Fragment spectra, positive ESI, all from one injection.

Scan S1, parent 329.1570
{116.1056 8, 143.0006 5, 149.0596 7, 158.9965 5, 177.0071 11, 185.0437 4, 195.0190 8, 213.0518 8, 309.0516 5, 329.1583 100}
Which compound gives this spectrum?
Ion formula C14H26NaO7+; adduct and structure open. This ion alone may not settle the call. Retention time: 2.9 min.

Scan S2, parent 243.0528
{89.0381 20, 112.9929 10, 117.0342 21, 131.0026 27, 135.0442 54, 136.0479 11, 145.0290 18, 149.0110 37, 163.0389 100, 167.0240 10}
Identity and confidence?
Reads as calcium adduct ion (CaC7H13N3O4+). (p = 0.68). Retention time: 2.0 min.

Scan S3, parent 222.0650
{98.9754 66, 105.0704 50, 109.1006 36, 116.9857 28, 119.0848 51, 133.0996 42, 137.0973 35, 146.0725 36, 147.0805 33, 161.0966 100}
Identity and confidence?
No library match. Formula: undetermined. Retention time: 3.2 min.

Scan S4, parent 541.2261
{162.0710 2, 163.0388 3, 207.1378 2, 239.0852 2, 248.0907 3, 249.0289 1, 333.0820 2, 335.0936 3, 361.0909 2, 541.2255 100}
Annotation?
Ion formula C24H38NaO12+; adduct and structure open. This scan alone may not settle the call. Retention time: 2.9 min.

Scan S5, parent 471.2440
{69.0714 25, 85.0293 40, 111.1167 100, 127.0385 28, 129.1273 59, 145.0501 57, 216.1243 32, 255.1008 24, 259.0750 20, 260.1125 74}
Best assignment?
Tentatively CC(C)CCC(O)CCOC1OC(CO)C(O)C(O)C1OC1OC(CO)C(O)C(O)C1O or a related isomer (C20H38O12, [M+H]+). Likely class: Fatty Acyls. (p = 0.67). Retention time: 3.1 min.
Structure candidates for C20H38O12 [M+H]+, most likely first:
  CC(C)CCC(O)CCOC1OC(CO)C(O)C(O)C1OC1OC(CO)C(O)C(O)C1O (67%)
  not listed (33%)
Assigned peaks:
  85.0293 = C4H5O2+
  111.1167 = C8H15+
  127.0385 = C6H7O3+
  129.1273 = C8H17O+
  145.0501 = C6H9O4+
  255.1008 = C16H15O3+

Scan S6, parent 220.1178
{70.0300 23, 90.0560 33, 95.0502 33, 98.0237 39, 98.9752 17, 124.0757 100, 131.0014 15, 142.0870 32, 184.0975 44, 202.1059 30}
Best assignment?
[M+H]+ of C9H17NO5; best candidate, uncertain: pantothenic acid, CC(C)(CO)C(O)C(=O)NCCC(=O)O. This scan alone may not settle the call. (p = 0.61). Retention time: 0.6 min.
Structure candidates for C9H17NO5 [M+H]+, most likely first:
  pantothenic acid, CC(C)(CO)C(O)C(=O)NCCC(=O)O (61%)
  3-[(3,5-dihydroxy-3-methylpentanoyl)amino]propanoic acid, CC(O)(CCO)CC(=O)NCCC(=O)O (8%)
  3-[(2,4-dihydroxy-4-methylpentanoyl)amino]propanoic acid, CC(C)(O)CC(O)C(=O)NCCC(=O)O (4%)
  3-[(2,5-dihydroxy-4-methylpentanoyl)amino]propanoic acid, CC(CO)CC(O)C(=O)NCCC(=O)O (4%)
  not listed (23%)
Assigned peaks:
  98.0237 = C4H4NO2+
  124.0757 = C7H10NO+
  142.0870 = C7H12NO2+
  184.0975 = C9H14NO3+

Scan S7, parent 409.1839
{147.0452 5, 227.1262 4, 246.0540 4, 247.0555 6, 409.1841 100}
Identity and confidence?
Tentative composition C19H30NaO8+. This ion alone may not settle the call. Retention time: 2.8 min.

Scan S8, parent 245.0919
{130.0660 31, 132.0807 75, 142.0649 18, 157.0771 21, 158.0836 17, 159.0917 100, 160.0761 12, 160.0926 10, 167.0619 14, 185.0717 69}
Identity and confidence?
Ion C13H13N2O3+, likely [M+H]+ of C13H12N2O3; structure open. (p = 0.70). Retention time: 3.1 min.
Structure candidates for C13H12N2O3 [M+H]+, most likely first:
  O=C(O)CC(=O)NC=Cc1c[nH]c2ccccc12 (in silico) (5%)
  4-(1H-indol-3-yl)-2-oxopyrrolidine-3-carboxylic acid, O=C(O)C1C(=O)NCC1c1c[nH]c2ccccc12 (5%)
  not listed (90%)
Assigned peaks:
  130.0660 = C9H8N+
  132.0807 = C9H10N+
  142.0649 = C10H8N+
  158.0836 = C10H10N2+•
  159.0917 = C10H11N2+
  160.0761 = C10H10NO+
  185.0717 = C11H9N2O+

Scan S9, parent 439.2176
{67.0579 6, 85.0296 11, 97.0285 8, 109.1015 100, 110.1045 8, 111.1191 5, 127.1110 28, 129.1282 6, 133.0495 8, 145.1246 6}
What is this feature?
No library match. Formula: undetermined. By mass alone: 133.0495 C5H9O4+, 109.1015 C8H13+, 97.0285 C5H5O2+. Retention time: 2.9 min.

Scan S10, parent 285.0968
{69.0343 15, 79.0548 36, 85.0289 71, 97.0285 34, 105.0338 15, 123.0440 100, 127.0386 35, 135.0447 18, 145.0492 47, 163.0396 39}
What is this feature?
Likely Benzoyl-beta-D-glucoside, O=C(OC1OC(CO)C(O)C(O)C1O)c1ccccc1 or a close isomer (C13H16O7, [M+H]+). (p = 0.73). Retention time: 2.2 min.
Structure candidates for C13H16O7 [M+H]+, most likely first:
  Benzoyl-beta-D-glucoside, O=C(OC1OC(CO)C(O)C(O)C1O)c1ccccc1 (73%)
  not listed (27%)
Assigned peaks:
  69.0343 = C4H5O+
  79.0548 = C6H7+
  85.0289 = C4H5O2+
  97.0285 = C5H5O2+
  105.0338 = C7H5O+
  123.0440 = C7H7O2+
  127.0386 = C6H7O3+
  135.0447 = C8H7O2+
  145.0492 = C6H9O4+
  163.0396 = C9H7O3+

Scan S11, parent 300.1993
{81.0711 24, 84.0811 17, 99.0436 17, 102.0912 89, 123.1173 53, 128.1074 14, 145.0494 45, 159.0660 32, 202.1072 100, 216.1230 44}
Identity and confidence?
Reads as magnesium adduct ion (MgC12H31NO4Na+). (p = 0.56). Retention time: 3.0 min.

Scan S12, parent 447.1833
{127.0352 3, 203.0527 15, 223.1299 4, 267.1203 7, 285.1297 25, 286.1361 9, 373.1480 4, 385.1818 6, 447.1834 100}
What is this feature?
Ion C18H32NaO11+, likely [M+Na]+ of C18H32O11; structure open. Retention time: 2.8 min.

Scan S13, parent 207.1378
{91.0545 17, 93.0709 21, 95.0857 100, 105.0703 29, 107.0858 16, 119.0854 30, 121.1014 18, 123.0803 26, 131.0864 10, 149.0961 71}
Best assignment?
Ion C13H19O2+, likely [M+H]+ of C13H18O2; structure open. (p = 0.82). Retention time: 2.8 min.
Structure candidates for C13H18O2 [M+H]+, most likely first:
  4-Oxo-b-ionone, CC(=O)C=CC1=C(C)C(=O)CCC1(C)C (6%)
  3,5,5-trimethyl-4-[(E)-3-oxobut-1-enyl]cyclohex-3-en-1-one, CC(=O)C=CC1=C(C)CC(=O)CC1(C)C (4%)
  not listed (90%)
Assigned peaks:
  91.0545 = C7H7+
  95.0857 = C7H11+
  105.0703 = C8H9+
  107.0858 = C8H11+
  119.0854 = C9H11+
  121.1014 = C9H13+
  123.0803 = C8H11O+
  131.0864 = C10H11+
  149.0961 = C10H13O+

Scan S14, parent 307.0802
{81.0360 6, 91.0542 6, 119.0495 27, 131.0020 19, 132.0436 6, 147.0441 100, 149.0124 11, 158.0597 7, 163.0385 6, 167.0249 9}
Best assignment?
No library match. Formula: undetermined. By mass alone: 158.0597 C10H8NO+, 91.0542 C7H7+. Retention time: 2.3 min.

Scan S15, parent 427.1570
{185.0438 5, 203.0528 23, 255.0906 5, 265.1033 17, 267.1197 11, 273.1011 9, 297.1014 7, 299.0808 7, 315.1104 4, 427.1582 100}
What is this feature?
Ion C18H28NaO10+, likely [M+Na]+ of C18H28O10; structure open. Retention time: 3.2 min.

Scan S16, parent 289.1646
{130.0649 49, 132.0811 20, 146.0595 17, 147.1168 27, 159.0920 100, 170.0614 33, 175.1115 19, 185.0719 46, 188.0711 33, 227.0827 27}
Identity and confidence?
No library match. Formula: undetermined. By mass alone: 159.0920 C10H11N2+, 132.0811 C9H10N+, 130.0649 C9H8N+. Possible markers: 159.0920 (tryptophan immonium), 130.0649 (indole methylene). Retention time: 3.1 min.

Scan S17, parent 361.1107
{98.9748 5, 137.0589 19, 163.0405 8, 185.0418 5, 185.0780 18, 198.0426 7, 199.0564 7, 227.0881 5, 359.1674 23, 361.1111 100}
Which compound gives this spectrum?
Tentative composition C13H22NaO10+. This ion alone may not settle the call. Retention time: 1.3 min.

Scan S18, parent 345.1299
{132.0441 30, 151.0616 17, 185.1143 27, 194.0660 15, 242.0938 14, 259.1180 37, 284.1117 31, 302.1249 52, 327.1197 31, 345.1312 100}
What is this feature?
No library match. Formula: undetermined. Precursor loses H2O to 327.1197, HNCO to 302.1249. By mass alone: 151.0616 C6H7N4O+. Retention time: 1.0 min.

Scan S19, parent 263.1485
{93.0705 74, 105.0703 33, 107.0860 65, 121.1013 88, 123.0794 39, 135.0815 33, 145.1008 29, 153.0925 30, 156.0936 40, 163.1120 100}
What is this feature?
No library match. Formula: undetermined. By mass alone: 163.1120 C11H15O+, 121.1013 C9H13+, 107.0860 C8H11+, 105.0703 C8H9+. Retention time: 2.8 min.

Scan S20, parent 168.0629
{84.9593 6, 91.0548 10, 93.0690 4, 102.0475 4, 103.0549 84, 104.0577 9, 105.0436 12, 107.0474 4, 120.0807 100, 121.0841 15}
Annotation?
Ion formula C6H11NNaO3+; adduct and structure open. This ion alone may not settle the call. Some main peaks are unassigned, so the spectrum may be mixed. Retention time: 0.5 min.

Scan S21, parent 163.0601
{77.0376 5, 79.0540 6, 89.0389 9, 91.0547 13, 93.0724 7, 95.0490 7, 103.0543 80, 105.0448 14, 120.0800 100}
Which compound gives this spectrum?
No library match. Formula: undetermined. By mass alone: 105.0448 C6H5N2+, 95.0490 C6H7O+, 91.0547 C7H7+. Retention time: 0.5 min.

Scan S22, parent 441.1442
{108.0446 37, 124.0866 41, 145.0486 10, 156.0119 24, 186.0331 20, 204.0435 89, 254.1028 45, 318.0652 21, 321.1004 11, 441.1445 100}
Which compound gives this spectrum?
[M+H]+ of C18H24N4O7S, probably Cc1cc(C)nc(NS(=O)(=O)c2ccc(NC3OC(CO)C(O)C(O)C3O)cc2)n1. (p = 0.76). Retention time: 1.0 min.
Structure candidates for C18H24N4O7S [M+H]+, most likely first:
  Cc1cc(C)nc(NS(=O)(=O)c2ccc(NC3OC(CO)C(O)C(O)C3O)cc2)n1 (76%)
  not listed (24%)
Assigned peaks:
  108.0446 = C6H6NO+
  124.0866 = C6H10N3+ (piece *Nc1nc(C)cc(C)n1)
  156.0119 = C6H6NO2S+
  254.1028 = C12H16NO5+ (piece *c1ccc(NC2OC(CO)C(O)C(O)C2O)cc1)
  318.0652 = C12H16NO7S+ (piece *S(=O)(=O)c1ccc(NC2OC(CO)C(O)C(O)C2O)cc1)
  321.1004 = C13H21O7S+
  441.1445 = precursor

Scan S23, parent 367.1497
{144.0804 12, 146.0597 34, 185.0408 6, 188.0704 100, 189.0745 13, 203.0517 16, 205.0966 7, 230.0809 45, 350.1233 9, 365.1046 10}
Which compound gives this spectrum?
Tentatively 1-beta-D-Glucopyranosyl-L-tryptophan, NC(Cc1cn(C2OC(CO)C(O)C(O)C2O)c2ccccc12)C(=O)O or a related isomer (C17H22N2O7, [M+H]+). (p = 0.61). Retention time: 0.5 min.
Structure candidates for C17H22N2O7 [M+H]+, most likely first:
  Tryptophan 2-C-mannoside, NC(Cc1c(C2OC(CO)C(O)C(O)C2O)[nH]c2ccccc12)C(=O)O (29%)
  1-beta-D-Glucopyranosyl-L-tryptophan, NC(Cc1cn(C2OC(CO)C(O)C(O)C2O)c2ccccc12)C(=O)O (9%)
  NC(Cc1c[nH]c2ccccc12)C(=O)OC1C(O)OC(CO)C(O)C1O (4%)
  not listed (58%)
Assigned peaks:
  144.0804 = C10H10N+
  146.0597 = C9H8NO+
  185.0408 = C3H9N2O7+
  188.0704 = C11H10NO2+
  205.0966 = C11H13N2O2+
  230.0809 = C13H12NO3+
  350.1233 = C17H20NO7+

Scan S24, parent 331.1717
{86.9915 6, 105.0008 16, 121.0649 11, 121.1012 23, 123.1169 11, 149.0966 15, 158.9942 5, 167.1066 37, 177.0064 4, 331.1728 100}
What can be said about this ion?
Tentative composition C14H28NaO7+. This ion alone may not settle the call. (p = 0.64). Retention time: 3.3 min.
Assigned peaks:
  121.0649 = C8H9O+
  121.1012 = C9H13+
  123.1169 = C9H15+
  149.0966 = C10H13O+
  167.1066 = C10H15O2+
  331.1728 = precursor

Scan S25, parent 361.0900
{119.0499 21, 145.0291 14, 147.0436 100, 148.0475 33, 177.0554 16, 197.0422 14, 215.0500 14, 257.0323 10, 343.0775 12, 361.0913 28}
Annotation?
[M+Na]+ of C16H18O8, probably O=C(C=Cc1ccc(O)cc1)OC1CC(O)(C(=O)O)CC(O)C1O. (p = 0.71). Retention time: 2.7 min.
Structure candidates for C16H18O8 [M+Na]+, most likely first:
  O=C(C=Cc1ccc(O)cc1)OC1CC(O)(C(=O)O)CC(O)C1O (71%)
  4-P-Coumaroylquinic acid, O=C(C=Cc1ccc(O)cc1)OC1C(O)CC(O)(C(=O)O)CC1O (4%)
  not listed (25%)
Assigned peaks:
  119.0499 = C8H7O+ (piece *C=Cc1ccc(O)cc1)
  145.0291 = C9H5O2+
  147.0436 = C9H7O2+ coumaroyl acylium
  177.0554 = C10H9O3+
  197.0422 = C7H10NaO5+
  361.0913 = precursor

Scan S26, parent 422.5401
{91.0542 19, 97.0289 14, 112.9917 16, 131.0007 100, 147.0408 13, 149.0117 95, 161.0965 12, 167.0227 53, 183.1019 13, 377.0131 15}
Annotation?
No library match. Formula: undetermined. By mass alone: 97.0289 C5H5O2+, 91.0542 C7H7+. Possible markers: 91.0542 (benzyl or tropylium). Retention time: 2.4 min.

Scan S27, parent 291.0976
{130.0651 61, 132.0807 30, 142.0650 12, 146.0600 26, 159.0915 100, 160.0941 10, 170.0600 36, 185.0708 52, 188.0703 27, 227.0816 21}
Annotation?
[M+H]+ of C14H14N2O5; best candidate, uncertain: Malonyltryptophan, O=C(O)CC(=O)NC(Cc1c[nH]c2ccccc12)C(=O)O. (p = 0.67). Retention time: 3.1 min.
Structure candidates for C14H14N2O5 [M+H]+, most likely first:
  Malonyltryptophan, O=C(O)CC(=O)NC(Cc1c[nH]c2ccccc12)C(=O)O (67%)
  not listed (33%)
Assigned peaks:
  130.0651 = C9H8N+
  132.0807 = C9H10N+
  142.0650 = C10H8N+
  146.0600 = C9H8NO+
  159.0915 = C10H11N2+
  170.0600 = C11H8NO+
  185.0708 = C11H9N2O+
  188.0703 = C11H10NO2+
  227.0816 = C13H11N2O2+

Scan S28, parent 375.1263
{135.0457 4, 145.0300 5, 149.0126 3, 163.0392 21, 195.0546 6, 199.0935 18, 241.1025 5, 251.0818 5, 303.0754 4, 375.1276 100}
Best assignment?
Ion C14H24NaO10+, likely [M+Na]+ of C14H24O10; structure open. Retention time: 2.6 min.

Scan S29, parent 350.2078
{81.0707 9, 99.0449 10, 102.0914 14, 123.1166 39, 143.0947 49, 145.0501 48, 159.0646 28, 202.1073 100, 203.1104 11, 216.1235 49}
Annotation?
Ion C18H28N3O4+, likely [M+H]+ of C18H27N3O4; structure open. This scan alone may not settle the call. (p = 0.77). Retention time: 3.2 min.
Assigned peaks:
  81.0707 = C6H9+
  99.0449 = C5H7O2+
  102.0914 = C5H12NO+
  123.1166 = C9H15+
  145.0501 = C6H9O4+
  159.0646 = C7H11O4+
  202.1073 = C9H16NO4+
  216.1235 = C10H18NO4+

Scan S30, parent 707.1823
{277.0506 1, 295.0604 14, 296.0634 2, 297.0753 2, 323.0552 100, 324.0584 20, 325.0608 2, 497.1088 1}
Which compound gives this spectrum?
Tentative composition C32H35O18+. (p = 0.80). Retention time: 3.0 min.
Assigned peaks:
  295.0604 = C17H11O5+
  323.0552 = C18H11O6+

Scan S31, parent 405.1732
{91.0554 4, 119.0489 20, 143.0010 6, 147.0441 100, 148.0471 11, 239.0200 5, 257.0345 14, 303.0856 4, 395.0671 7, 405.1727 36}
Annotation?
Tentative composition C16H30NaO10+. (p = 0.58). Retention time: 2.7 min.
Assigned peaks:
  119.0489 = C8H7O+
  147.0441 = C9H7O2+
  405.1727 = precursor

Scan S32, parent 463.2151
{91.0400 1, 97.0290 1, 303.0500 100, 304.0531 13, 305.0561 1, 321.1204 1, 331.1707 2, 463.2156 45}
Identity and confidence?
Ion formula C19H36NaO11+; adduct and structure open. This scan alone may not settle the call. Some main peaks are unassigned, so the spectrum may be mixed. Retention time: 3.3 min.

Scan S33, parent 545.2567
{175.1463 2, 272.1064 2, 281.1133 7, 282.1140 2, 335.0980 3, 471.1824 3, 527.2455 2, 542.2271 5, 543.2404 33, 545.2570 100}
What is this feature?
Tentative composition C24H42NaO12+. Retention time: 3.0 min.

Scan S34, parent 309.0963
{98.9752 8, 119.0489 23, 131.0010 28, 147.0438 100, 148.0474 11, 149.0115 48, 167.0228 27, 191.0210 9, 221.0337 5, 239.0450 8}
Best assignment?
Tentative composition C15H17O7+. Likely class: Cinnamic acids and derivatives. (p = 0.78). Retention time: 2.3 min.
Assigned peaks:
  119.0489 = C8H7O+
  147.0438 = C9H7O2+

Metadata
Source given for the study: food metagenome
MS platform: maXis
Sample metadata: method: C18 reverse phase, positive ESI, maXis Impact HD; material: supernatant from fermenting juice; extract: methanol; latitude and longitude as deposited: 33.07 N, 116.59 W; strain: apple variety Ribston Pippen; time: day 4 of fermentation
Dataset: GFOP - Food - Plate1-26;28
